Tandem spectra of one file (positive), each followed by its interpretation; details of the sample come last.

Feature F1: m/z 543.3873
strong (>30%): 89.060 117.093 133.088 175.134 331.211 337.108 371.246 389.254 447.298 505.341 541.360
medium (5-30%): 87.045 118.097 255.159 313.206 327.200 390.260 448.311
Fragments with one fitting formula: 89.060 C4H9O2+, 87.045 C4H7O2+. Formula: undetermined. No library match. It comes off at 7.9 min.

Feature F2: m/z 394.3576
strong (>30%): 85.102 [C6H13+] 89.062 133.087 195.125 [C8H19O5+ loss of C13H29N]
medium (5-30%): 71.088 107.072 [C4H11O3+] 147.038 148.059 151.099 177.114 183.214 207.056 251.080 377.330 [C21H45O5+ loss of NH3] 391.761
Tentatively 2-[2-[2-(2-tridecoxyethoxy)ethoxy]ethoxy]ethanol, CCCCCCCCCCCCCOCCOCCOCCOCCO or a related isomer (C21H44O5, [M+NH4]+). Class: Organooxygen compounds. This scan alone may not settle the call. It comes off at 7.5 min.
Possible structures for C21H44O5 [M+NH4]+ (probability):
  54% 2-[2-[2-(2-tridecoxyethoxy)ethoxy]ethoxy]ethanol, CCCCCCCCCCCCCOCCOCCOCCOCCO
  46% not listed

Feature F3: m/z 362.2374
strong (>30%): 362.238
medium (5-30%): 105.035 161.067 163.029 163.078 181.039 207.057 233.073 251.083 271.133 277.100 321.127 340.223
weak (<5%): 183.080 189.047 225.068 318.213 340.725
Probably not a sample metabolite as such: calcium adduct ion, CaC17H39N2OCl+. It comes off at 7.5 min.

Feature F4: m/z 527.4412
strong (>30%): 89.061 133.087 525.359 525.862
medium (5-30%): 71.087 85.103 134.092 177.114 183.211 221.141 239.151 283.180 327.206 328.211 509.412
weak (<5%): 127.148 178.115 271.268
Fragments with one fitting formula: 89.061 C4H9O2+, 85.103 C6H13+, 71.087 C5H11+. Formula: undetermined. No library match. It comes off at 7.6 min.

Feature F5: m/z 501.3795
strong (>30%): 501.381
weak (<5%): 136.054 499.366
Best ion formula, uncertain: C26H54NaO7+. This ion alone may not settle the call. It comes off at 8.0 min.

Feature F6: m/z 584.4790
strong (>30%): 89.060 [C4H9O2+] 133.087 [C6H13O3+] 177.112 [C8H17O4+] 371.233 [C16H35O9+] 581.368 581.867
medium (5-30%): 85.103 [C6H13+] 134.092 197.227 [C14H29+] 221.143 270.318 [C18H40N+] 283.260 285.278 [C18H37O2+] 329.312 562.357 567.451 [C30H63O9+ loss of NH3] 582.376 584.474 [C30H66NO9+ precursor]
Tentatively CCCCCCCCCCCCCCOCCOCCOCCOCCOCCOCCOCCOCCO or a related isomer (C30H62O9, [M+NH4]+). This scan alone may not settle the call. It comes off at 7.9 min.
Possible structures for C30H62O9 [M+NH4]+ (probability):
  54% CCCCCCCCCCCCCCOCCOCCOCCOCCOCCOCCOCCOCCO
  46% not listed

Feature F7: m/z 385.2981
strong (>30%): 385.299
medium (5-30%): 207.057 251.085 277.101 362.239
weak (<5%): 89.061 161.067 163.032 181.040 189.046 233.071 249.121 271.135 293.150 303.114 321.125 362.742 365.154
Fragments with one fitting formula: 89.061 C4H9O2+. Formula: undetermined. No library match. It comes off at 7.4 min.

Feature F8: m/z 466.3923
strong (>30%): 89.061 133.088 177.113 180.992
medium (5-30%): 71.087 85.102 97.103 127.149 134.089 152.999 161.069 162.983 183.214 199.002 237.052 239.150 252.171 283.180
Fragments with one fitting formula: 127.149 C9H19+, 97.103 C7H13+, 89.061 C4H9O2+, 85.102 C6H13+, 71.087 C5H11+. Formula: undetermined. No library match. It comes off at 7.5 min.

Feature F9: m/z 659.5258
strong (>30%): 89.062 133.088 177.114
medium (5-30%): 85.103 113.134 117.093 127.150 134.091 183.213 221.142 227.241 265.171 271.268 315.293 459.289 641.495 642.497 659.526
Fragments with one fitting formula: 127.150 C9H19+, 113.134 C8H17+, 89.062 C4H9O2+, 85.103 C6H13+. Formula: undetermined. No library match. It comes off at 7.3 min.

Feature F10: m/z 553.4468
strong (>30%): 89.062 133.089 177.116
medium (5-30%): 71.089 85.104 90.066 113.136 127.150 [C9H19+] 134.094 221.144 333.198 340.230 371.240 [C15H35N2O8+ loss of C13H26] 551.371
weak (<5%): 87.048 99.121 125.135 327.209
Best ion formula, uncertain: C28H61N2O8+. This ion alone may not settle the call. It comes off at 7.3 min.

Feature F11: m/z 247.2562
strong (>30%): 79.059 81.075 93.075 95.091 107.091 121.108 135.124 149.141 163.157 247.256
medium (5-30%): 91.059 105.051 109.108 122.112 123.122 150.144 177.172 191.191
Formula: undetermined. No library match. It comes off at 7.2 min.

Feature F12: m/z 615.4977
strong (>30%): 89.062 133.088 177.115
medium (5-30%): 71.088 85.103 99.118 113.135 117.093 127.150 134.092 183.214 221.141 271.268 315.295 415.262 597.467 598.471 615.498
Fragments with one fitting formula: 127.150 C9H19+, 113.135 C8H17+, 99.118 C7H15+, 89.062 C4H9O2+, 85.103 C6H13+. Formula: undetermined. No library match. It comes off at 7.3 min.

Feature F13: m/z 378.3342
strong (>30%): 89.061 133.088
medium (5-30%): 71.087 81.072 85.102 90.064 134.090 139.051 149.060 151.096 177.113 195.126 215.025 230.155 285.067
Fragments with one fitting formula: 89.061 C4H9O2+, 85.102 C6H13+, 81.072 C6H9+, 71.087 C5H11+. Formula: undetermined. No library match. It comes off at 7.5 min.

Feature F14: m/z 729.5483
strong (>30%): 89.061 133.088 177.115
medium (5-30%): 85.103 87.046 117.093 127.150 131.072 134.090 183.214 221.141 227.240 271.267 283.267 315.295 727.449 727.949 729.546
Fragments with one fitting formula: 127.150 C9H19+, 89.061 C4H9O2+, 87.046 C4H7O2+, 85.103 C6H13+. Formula candidates: C41H77O10+ 0.24. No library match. It comes off at 7.4 min.

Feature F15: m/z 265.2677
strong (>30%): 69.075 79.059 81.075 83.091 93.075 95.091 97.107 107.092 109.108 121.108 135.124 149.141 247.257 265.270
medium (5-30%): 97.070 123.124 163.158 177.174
Losses from the precursor: H2O to 247.257. Formula: undetermined. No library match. It comes off at 7.2 min.

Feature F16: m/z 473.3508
strong (>30%): 473.353
weak (<5%): 89.061 102.069 117.092 [C6H13O2+] 133.087 177.114 207.053 233.073 251.083 277.097 450.290
Ion C24H50NaO7+, likely [M+Na]+ of C24H50O7; structure open. This scan alone may not settle the call. It comes off at 7.4 min.
Possible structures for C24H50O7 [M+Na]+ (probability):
  33% Hexaethylene glycol monododecyl ether, CCCCCCCCCCCCOCCOCCOCCOCCOCCOCCO
  67% not listed

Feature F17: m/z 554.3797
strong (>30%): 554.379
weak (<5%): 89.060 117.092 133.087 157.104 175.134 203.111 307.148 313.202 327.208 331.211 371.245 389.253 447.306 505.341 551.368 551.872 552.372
Fragments with one fitting formula: 89.060 C4H9O2+. Formula: undetermined. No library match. It comes off at 7.9 min.

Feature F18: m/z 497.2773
strong (>30%): 497.278 [C24H42NaO9+ precursor]
medium (5-30%): 441.215 [C20H34NaO9+ loss of C4H8]
weak (<5%): 85.101 [C6H13+] 89.061 [C4H9O2+] 133.087 [C6H13O3+] 177.115 283.177 [C12H27O7+] 293.141 367.140 [C16H24NaO8+ loss of C8H18O] 367.212 368.147 385.145 [C16H26NaO9+ loss of C8H16] 395.209 423.206 442.216 443.337 495.253 495.318
Best ion formula, uncertain: C24H42NaO9+. This scan alone may not settle the call. It comes off at 7.7 min.

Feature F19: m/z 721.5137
strong (>30%): 721.514 [C36H74NaO12+ precursor]
medium (5-30%): 133.086 [C6H13O3+] 184.075 311.298 [C20H39O2+] 312.297 719.448
weak (<5%): 87.044 [C4H7O2+] 89.061 [C4H9O2+] 149.064 177.114 [C8H17O4+] 283.267 [C18H35O2+] 307.264 337.103 349.187 393.211 437.230 481.265 [C20H42NaO11+] 719.944
Best ion formula, uncertain: C36H74NaO12+. This ion alone may not settle the call. It comes off at 8.0 min.

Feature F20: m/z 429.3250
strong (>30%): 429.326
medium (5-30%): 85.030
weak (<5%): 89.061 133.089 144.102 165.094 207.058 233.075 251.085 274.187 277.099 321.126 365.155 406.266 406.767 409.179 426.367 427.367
Fragments with one fitting formula: 89.061 C4H9O2+, 85.030 C4H5O2+. Formula: undetermined. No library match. It comes off at 7.4 min.

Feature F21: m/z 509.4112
strong (>30%): 89.061 133.088 177.114
medium (5-30%): 71.088 [C5H11+] 85.103 [C6H13+] 105.033 [C7H5O+] 117.091 [C6H13O2+] 149.060 [C9H9O2+] 239.153 [C10H23O6+] 274.182 283.179 [C12H27O7+] 327.208 465.382 [C25H53O7+ loss of C2H4O] 507.332
weak (<5%): 131.074 134.091 141.167 183.214 [C13H27+]
Ion C27H57O8+, likely [M+H]+ of C27H56O8; structure open. This scan alone may not settle the call. It comes off at 7.6 min.
Possible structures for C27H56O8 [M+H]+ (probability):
  9% CCCCCCCCCCCCCOCCOCCOCCOCCOCCOCCOCCO
  7% CC(C)CCCCCCCCCCOCCOCCOCCOCCOCCOCCOCCO
  84% not listed

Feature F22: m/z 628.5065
strong (>30%): 89.060 [C4H9O2+] 133.086 [C6H13O3+] 177.114 [C8H17O4+] 197.228 [C14H29+] 625.394 625.892 628.504 [C32H70NO10+ precursor]
medium (5-30%): 85.101 [C6H13+] 127.148 [C9H19+] 141.164 [C10H21+] 149.060 [C9H9O2+] 221.143 283.267 [C18H35O2+] 337.110 415.259 [C18H39O10+] 611.477 [C32H67O10+ loss of NH3] 626.018 626.397
Best ion formula, uncertain: C32H70NO10+. This scan alone may not settle the call. It comes off at 7.8 min.
Possible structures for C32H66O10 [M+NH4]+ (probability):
  26% CCCCCCCCCCCCCCOCCOCCOCCOCCOCCOCCOCCOCCOCCO
  3% CCCCCCCCOCCOCCOCCOCCOCCOCCOCCOCCOCCOCCCCCC
  3% CCCCCCCOCCOCCOCCOCCOCCOCCOCCOCCOCCOCCCCCCC
  68% not listed

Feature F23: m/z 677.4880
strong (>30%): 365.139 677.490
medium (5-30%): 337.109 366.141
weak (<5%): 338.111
Best ion formula, uncertain: C34H70NaO11+. This ion alone may not settle the call. It comes off at 7.8 min.

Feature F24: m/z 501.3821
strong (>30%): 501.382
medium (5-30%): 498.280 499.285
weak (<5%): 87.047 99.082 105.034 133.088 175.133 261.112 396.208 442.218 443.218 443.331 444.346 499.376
Best ion formula, uncertain: C26H54NaO7+. This ion alone may not settle the call. It comes off at 7.7 min.

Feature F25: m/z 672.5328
strong (>30%): 89.060 [C4H9O2+] 133.087 [C6H13O3+] 177.114 [C8H17O4+] 283.265 [C18H35O2+] 311.294 [C20H39O2+] 365.137 655.511 672.531 [C34H74NO11+ precursor]
medium (5-30%): 197.225 [C14H29+] 285.277 [C18H37O2+] 307.267 [C20H35O2+] 329.309 343.198 [C14H31O9+] 669.352 669.413 670.038 670.398 670.454
Ion C34H74NO11+, likely [M+NH4]+ of C34H70O11; structure open. This scan alone may not settle the call. It comes off at 8.0 min.
Possible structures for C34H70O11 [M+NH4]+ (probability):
  24% CCCCCCCCCCCCCCOCCOCCOCCOCCOCCOCCOCCOCCOCCOCCO
  4% CCCCCCCOCCOCCOCCOCCOCCOCCOCCOCCOCCOCCOCCCCCCC
  3% CCCCCCCCOCCOCCOCCOCCOCCOCCOCCOCCOCCOCCOCCCCCC
  69% not listed

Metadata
Organism or sample type: Homo sapiens
Acquired on: maXis
Preparation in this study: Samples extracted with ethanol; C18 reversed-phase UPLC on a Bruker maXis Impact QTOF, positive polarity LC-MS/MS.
Method: C18 RP-UPLC maXis Impact positive mode
Material: feces
Clinical group: healthy late preterm infant
Tags: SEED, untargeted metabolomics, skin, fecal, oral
